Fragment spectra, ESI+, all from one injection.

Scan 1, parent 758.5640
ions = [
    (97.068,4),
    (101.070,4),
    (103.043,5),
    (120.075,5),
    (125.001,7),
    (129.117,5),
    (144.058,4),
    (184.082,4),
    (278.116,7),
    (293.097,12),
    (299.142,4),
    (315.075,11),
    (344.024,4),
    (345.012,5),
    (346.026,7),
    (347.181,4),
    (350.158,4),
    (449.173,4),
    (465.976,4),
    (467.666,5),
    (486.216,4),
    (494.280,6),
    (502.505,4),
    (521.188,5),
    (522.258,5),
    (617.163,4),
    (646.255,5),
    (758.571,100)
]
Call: Ion formula probably C42H81NO8P+. Retention 480 s.

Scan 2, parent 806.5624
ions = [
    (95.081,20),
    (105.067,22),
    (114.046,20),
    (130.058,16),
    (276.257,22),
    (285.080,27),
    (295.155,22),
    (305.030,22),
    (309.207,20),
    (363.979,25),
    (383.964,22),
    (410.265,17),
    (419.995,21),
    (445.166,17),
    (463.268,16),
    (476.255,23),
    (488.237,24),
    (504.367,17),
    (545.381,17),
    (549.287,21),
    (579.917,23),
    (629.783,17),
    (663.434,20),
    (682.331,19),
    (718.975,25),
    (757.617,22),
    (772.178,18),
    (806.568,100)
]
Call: Ion formula probably C46H81NO8P+. This scan alone may not settle the call. Retention 481 s.

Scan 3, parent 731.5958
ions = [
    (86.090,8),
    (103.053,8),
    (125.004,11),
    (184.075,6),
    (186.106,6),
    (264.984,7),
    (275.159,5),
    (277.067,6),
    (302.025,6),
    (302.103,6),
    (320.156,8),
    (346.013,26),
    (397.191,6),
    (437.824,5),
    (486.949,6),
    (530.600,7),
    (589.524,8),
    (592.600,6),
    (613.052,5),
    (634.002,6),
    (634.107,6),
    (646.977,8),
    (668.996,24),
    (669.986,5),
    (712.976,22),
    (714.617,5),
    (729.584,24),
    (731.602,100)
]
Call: Ion formula probably C41H84N2O6P+. This scan alone may not settle the call. Retention 485 s.

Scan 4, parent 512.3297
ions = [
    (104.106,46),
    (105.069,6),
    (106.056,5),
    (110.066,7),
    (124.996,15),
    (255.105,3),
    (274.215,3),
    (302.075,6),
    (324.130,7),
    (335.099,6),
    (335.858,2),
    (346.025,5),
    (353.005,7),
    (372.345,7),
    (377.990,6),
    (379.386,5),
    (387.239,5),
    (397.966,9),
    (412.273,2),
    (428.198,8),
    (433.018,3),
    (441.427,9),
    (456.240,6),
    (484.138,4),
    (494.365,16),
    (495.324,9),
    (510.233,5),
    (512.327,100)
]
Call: Fragments with one fitting formula: 105.069 C8H9+, 104.106 C5H14NO+. No confident formula. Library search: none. Retention 489 s.

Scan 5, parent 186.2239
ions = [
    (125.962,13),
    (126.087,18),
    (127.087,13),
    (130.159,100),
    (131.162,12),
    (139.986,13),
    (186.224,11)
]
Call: No confident formula. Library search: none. Retention 491 s.

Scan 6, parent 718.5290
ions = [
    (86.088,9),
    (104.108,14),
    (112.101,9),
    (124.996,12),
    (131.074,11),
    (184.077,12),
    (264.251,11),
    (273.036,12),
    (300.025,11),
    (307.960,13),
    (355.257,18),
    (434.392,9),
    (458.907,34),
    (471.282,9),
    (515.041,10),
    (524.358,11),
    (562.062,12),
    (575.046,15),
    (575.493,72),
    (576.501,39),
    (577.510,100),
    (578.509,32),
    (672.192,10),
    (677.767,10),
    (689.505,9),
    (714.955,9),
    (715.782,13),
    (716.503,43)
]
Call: Ion formula probably C39H77NO8P+. Retention 506 s.
Fragment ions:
355.257 C17H40O5P+
578.509 C36H68NO4+ loss of C3H9O4P
689.505 C38H74O8P+ loss of CH3N

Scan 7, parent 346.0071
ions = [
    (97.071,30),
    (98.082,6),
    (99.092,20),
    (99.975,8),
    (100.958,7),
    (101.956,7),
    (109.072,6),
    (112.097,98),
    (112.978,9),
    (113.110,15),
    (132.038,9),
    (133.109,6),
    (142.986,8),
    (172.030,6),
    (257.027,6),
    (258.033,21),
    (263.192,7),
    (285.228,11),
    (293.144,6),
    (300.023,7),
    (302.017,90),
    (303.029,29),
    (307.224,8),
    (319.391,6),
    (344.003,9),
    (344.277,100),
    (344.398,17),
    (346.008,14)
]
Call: Neutral losses: CO2 to 302.017. Fragments with one fitting formula: 99.092 C5H11N2+. No confident formula. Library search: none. Retention 508 s.

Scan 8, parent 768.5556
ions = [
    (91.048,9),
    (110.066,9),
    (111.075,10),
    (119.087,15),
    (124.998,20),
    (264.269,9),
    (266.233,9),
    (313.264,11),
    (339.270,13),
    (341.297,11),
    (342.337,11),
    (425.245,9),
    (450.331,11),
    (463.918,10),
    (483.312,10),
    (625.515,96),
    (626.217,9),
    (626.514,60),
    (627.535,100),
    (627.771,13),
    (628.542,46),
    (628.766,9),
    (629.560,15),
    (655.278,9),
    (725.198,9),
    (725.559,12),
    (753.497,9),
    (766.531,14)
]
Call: Ion formula probably C43H78NO10+. Retention 509 s.
Fragment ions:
264.269 C18H34N+
342.337 C21H44NO2+
450.331 C27H46O5+•
483.312 C23H47O10+
625.515 C41H69O4+ loss of C2H9NO6
626.514 C40H68NO4+ loss of C3H10O6
627.535 C41H71O4+ loss of C2H7NO6
628.542 C41H72O4+•

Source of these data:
Organism: Homo sapiens
MS platform: micrOTOF-Q II
Study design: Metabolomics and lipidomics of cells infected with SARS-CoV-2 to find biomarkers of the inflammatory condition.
Sample: method: HPLC-MS, micrOTOF-Q II
Project: Study on the metabolomics and lipidomics approach of cells infected by SARS-CoV-2 virus (Brazil)
MassIVE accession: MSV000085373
